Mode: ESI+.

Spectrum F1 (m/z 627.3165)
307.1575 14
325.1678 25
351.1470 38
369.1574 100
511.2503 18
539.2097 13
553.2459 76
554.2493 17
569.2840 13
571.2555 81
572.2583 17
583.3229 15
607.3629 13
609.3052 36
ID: Precursor loses H2O to 609.3052. Candidate ion formulas, none certain: C37H44FN4O2S+ (86% of fragment height). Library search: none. RT = 508 s

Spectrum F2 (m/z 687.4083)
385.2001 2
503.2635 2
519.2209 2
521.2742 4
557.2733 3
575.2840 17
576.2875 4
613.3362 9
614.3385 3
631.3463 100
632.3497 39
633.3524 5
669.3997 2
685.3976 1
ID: Precursor loses C4H8 to 631.3463. Candidate ion formulas, none certain: C37H60NaO10+ (90% of fragment height). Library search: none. RT = 529 s

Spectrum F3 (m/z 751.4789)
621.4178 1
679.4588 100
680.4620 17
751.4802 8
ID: Tentative composition C36H72NaO14+. Another ion of the same compound would help confirm this. RT = 515 s

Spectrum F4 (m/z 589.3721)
199.1481 2
203.1065 2
209.1170 5 C12H17O3+
221.1171 4
249.1845 2
259.1687 2
277.1796 39 C17H25O3+
278.1830 6
295.1900 100 C17H27O4+
296.1933 16
571.3401 1
ID: Tentative composition C34H53O8+. RT = 519 s

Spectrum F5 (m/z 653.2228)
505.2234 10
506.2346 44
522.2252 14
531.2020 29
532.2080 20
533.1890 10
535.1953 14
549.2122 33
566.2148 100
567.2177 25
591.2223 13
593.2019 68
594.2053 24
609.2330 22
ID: Precursor loses CO2 to 609.2330, C2H4O2 to 593.2019. No confident formula. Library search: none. RT = 506 s

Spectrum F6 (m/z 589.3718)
175.1113 1
199.1476 2
203.1061 4
209.1166 7 C12H17O3+
221.1166 5 C13H17O3+
231.1736 1
249.1844 4 C16H25O2+
259.1688 3
277.1792 59 C17H25O3+
278.1825 11
295.1896 100 C17H27O4+
296.1929 19
297.1959 1
ID: Tentative composition C34H53O8+. RT = 510 s

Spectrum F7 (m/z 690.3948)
218.1170 9 C13H16NO2+
219.1203 1
246.1119 6 C14H16NO3+
247.1152 1
332.2061 2
359.1956 100 C20H27N2O4+
360.1986 27
361.2013 3
445.2899 15 C22H41N2O7+
446.2930 4
458.2637 2
672.3817 1
ID: Ion C36H56N3O10+, likely [M+H]+ of C36H55N3O10; structure open. Another ion of the same compound would help confirm this. RT = 532 s

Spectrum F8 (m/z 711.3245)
384.1768 8
483.2115 13 C26H31N2O7+
577.2521 84 C32H37N2O8+
617.2837 100 C35H41N2O8+ (loss of C6H6O)
636.3945 7
637.4019 44
638.3241 12 C40H46O7+•
659.4315 8
675.4009 6
691.3967 7
692.3943 10
693.2982 9
693.4115 12
709.4703 45
ID: Tentative composition C41H47N2O9+. A better scan would help confirm this. RT = 510 s

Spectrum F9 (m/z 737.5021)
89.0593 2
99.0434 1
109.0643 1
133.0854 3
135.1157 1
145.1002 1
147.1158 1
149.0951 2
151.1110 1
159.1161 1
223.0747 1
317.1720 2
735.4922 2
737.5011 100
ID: Fragments with one fitting formula: 159.1161 C12H15+, 147.1158 C11H15+, 145.1002 C11H13+, 89.0593 C4H9O2+. No confident formula. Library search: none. RT = 511 s

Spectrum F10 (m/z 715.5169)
233.1740 100 C12H25O4+
291.2161 95 C15H31O5+
292.2189 18
309.2252 20 C15H33O6+
349.2572 69 C18H37O6+
367.2683 36 C18H39O7+
407.2986 52 C21H43O7+
425.3112 54 C21H45O8+
465.3423 36 C24H49O8+
476.3737 18
483.3525 32 C24H51O9+
541.3937 27 C27H57O10+
657.4748 19 C33H69O12+ (loss of C3H6O)
697.3754 22
ID: Tentatively PPG (12), CC(O)COC(C)COC(C)COC(C)COC(C)COC(C)COC(C)COC(C)COC(C)COC(C)COC(C)COC(C)CO (C36H74O13, [M+H]+). RT = 517 s.
Candidates for C36H74O13 [M+H]+, with the chance of each: PPG (12), CC(O)COC(C)COC(C)COC(C)COC(C)COC(C)COC(C)COC(C)COC(C)COC(C)COC(C)COC(C)CO, p=52%; something else, p=48%

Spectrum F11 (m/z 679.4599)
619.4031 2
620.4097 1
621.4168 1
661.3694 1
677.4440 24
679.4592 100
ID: Tentative composition C33H68NaO12+. Another ion of the same compound would help confirm this. RT = 504 s

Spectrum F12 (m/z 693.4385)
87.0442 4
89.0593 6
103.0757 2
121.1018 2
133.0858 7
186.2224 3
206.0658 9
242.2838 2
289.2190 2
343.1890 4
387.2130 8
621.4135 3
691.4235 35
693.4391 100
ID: Tentative composition C33H66NaO13+. Another ion of the same compound would help confirm this. RT = 499 s

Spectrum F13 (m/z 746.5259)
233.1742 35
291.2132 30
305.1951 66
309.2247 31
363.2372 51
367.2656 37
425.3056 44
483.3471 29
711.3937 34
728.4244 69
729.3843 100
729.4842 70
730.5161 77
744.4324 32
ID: Tentative composition C36H76NO14+. A better scan would help confirm this. RT = 522 s

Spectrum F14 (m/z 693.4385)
343.1871 3
387.2115 4
561.3588 3
614.1028 4
619.4021 24
620.4067 8
621.4171 100
622.4211 6
631.4023 7
633.3690 5
634.3833 3
647.4349 7 C32H64NaO11+ (loss of CH2O2)
675.3967 4
693.4369 31 C33H66NaO13+ precursor
ID: Tentative composition C33H66NaO13+. Another ion of the same compound would help confirm this. RT = 500 s

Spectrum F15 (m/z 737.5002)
505.3339 1 C24H50NaO9+
563.3758 1 C27H56NaO10+
621.4174 1 C30H62NaO11+
679.4581 1
737.4999 100 C36H74NaO13+ precursor
ID: [M+Na]+ of C36H74O13; probably PPG (12), CC(O)COC(C)COC(C)COC(C)COC(C)COC(C)COC(C)COC(C)COC(C)COC(C)COC(C)COC(C)CO or a near isomer. Another ion of the same compound would help confirm this. RT = 518 s

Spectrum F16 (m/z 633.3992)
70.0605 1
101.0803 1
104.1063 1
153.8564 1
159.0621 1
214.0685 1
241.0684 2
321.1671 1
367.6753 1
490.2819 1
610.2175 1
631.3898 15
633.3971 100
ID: Tentative composition C34H58NaO9+. Another ion of the same compound would help confirm this. RT = 536 s

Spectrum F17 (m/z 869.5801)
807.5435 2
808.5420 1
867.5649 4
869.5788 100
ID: Tentative composition C42H86NaO16+. Another ion of the same compound would help confirm this. RT = 514 s

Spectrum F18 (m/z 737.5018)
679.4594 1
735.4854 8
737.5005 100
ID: Tentative composition C36H74NaO13+. Another ion of the same compound would help confirm this. RT = 527 s

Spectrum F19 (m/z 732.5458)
59.0488 47 C3H7O+
75.9527 6
101.0962 6 C6H13O+
115.0753 12 C6H11O2+
117.0906 100 C6H13O2+
119.8660 8
152.1501 6
175.1326 38 C9H19O3+
233.1746 16 C12H25O4+
347.0156 6
544.6558 6
558.1095 6
652.1983 6
689.4809 6
ID: Likely PPG (12), CC(O)COC(C)COC(C)COC(C)COC(C)COC(C)COC(C)COC(C)COC(C)COC(C)COC(C)COC(C)CO (C36H74O13, [M+NH4]+). Likely class: Organooxygen compounds. A better scan would help confirm this. RT = 512 s.
Candidates for C36H74O13 [M+NH4]+, with the chance of each: PPG (12), CC(O)COC(C)COC(C)COC(C)COC(C)COC(C)COC(C)COC(C)COC(C)COC(C)COC(C)COC(C)CO, p=82%; something else, p=18%

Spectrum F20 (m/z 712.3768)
286.1047 5 C14H17NNaO4+
350.2046 2
381.1778 3
399.1884 7 C20H28N2NaO5+
492.3042 3
498.2569 35
499.2599 6
564.3246 6
565.3277 1
640.3558 100
641.3589 33
642.3616 4
712.3747 1 C36H55N3NaO10+ precursor
ID: Ion C36H55N3NaO10+, likely [M+Na]+ of C36H55N3O10; structure open. A better scan would help confirm this. RT = 532 s

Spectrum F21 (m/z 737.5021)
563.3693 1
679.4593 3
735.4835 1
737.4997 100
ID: Likely PPG (12), CC(O)COC(C)COC(C)COC(C)COC(C)COC(C)COC(C)COC(C)COC(C)COC(C)COC(C)COC(C)CO (C36H74O13, [M+Na]+). Likely class: Organooxygen compounds. Another ion of the same compound would help confirm this. RT = 511 s

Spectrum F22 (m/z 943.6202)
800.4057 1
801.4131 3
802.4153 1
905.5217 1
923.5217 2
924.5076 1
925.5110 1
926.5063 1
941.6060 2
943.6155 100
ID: Tentative composition C45H92NaO18+. Another ion of the same compound would help confirm this. RT = 493 s

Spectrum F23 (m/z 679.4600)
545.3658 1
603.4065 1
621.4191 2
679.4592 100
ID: Composition C33H68NaO12+; not identified further. Another ion of the same compound would help confirm this. RT = 494 s

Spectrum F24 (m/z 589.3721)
85.0280 1
193.1218 2
203.1062 2
207.1012 1
209.1168 3
221.1167 7 C13H17O3+
239.1271 2
249.1843 3
259.1687 2
277.1791 31 C17H25O3+
278.1826 5
295.1896 100 C17H27O4+
296.1930 16
ID: Tentative composition C34H53O8+. RT = 518 s

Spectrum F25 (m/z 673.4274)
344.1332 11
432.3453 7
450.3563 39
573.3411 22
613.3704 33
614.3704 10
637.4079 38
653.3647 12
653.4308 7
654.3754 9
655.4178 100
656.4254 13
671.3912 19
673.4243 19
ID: Precursor loses H2O to 655.4178. No confident formula. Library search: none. RT = 525 s

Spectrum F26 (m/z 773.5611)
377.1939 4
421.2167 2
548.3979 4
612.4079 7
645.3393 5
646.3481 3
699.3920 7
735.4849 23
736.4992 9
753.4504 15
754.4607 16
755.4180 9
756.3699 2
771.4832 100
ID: Tentative composition C39H81O14+. A better scan would help confirm this. Much of the strong signal is not assigned to this ion. RT = 533 s

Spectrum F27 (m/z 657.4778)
59.0467 13
59.0497 65 C3H7O+
85.0645 11 C5H9O+
97.0646 8 C6H9O+
99.0801 42 C6H11O+
115.0750 33 C6H11O2+
117.0907 100 C6H13O2+
143.1064 8 C8H15O2+
155.1066 11 C9H15O2+
157.1220 27 C9H17O2+
175.1325 34 C9H19O3+
215.1636 15 C12H23O3+
233.1735 13 C12H25O4+
655.4013 16
ID: Likely PPG (11), CC(O)COC(C)COC(C)COC(C)COC(C)COC(C)COC(C)COC(C)COC(C)COC(C)COC(C)CO (C33H68O12, [M+H]+). Likely class: Organooxygen compounds. RT = 496 s.
Candidates for C33H68O12 [M+H]+, with the chance of each: PPG (11), CC(O)COC(C)COC(C)COC(C)COC(C)COC(C)COC(C)COC(C)COC(C)COC(C)COC(C)CO, p=82%; something else, p=18%

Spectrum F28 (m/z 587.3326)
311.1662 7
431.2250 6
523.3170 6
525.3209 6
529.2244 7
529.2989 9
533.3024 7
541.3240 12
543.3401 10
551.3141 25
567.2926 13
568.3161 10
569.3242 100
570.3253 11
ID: Tentative composition C32H47N2O8+. RT = 501 s

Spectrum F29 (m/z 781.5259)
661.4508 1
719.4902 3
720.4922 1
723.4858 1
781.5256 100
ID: Tentative composition C38H78NaO14+. Another ion of the same compound would help confirm this. RT = 517 s

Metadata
Source: Ostreopsis
Acquired on: LTQ Orbitrap Elite
Preparation in this study: Culture supernatant extracted by solid phase extraction on PPL at pH 2 or pH 8, eluted with methanol; LC-MS/MS on LTQ Orbitrap Elite, HCD 25 fragmentation in some runs.
Extract: PPL solid phase extraction at pH 8
Material: culture supernatant
Method: HCD 25 fragmentation
Title: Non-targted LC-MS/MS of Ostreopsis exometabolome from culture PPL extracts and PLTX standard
Keywords: Ostreopsis, DOM, exometabolome
